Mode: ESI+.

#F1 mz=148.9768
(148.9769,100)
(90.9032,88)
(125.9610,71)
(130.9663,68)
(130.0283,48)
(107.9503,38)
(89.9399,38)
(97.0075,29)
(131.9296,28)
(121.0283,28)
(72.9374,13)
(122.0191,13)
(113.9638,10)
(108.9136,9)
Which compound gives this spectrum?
Reads as inorganic or metal-containing ion. Confidence 0.80. Retention 1.1 min.

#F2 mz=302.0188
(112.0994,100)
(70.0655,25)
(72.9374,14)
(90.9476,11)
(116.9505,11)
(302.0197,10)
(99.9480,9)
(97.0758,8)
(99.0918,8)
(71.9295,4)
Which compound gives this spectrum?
By mass alone: 99.0918 C5H11N2+, 97.0758 C5H9N2+, 70.0655 C4H8N+. Often a marker: 70.0655 (proline immonium); isomers are possible. Formula: undetermined. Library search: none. Retention 1.1 min.

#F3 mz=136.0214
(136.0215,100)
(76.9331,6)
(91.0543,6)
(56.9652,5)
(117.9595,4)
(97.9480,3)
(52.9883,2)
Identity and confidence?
Reads as inorganic or metal-containing ion. Confidence 0.80. Retention 1.1 min.

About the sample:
Sample origin: Homo sapiens
Mass spectrometer: Q Exactive
Study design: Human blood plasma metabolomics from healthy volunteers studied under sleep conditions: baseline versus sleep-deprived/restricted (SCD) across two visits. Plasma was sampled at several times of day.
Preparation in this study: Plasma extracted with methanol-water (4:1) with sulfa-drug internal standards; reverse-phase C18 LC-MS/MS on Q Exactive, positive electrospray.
Sample: sampling clock time: 8:05; clinical group: healthy baseline; material: blood plasma; extract: methanol-water (4:1); time: Visit1; method: C18 positive mode Q Exactive
Dataset: ONR Primary - Human-Plasma
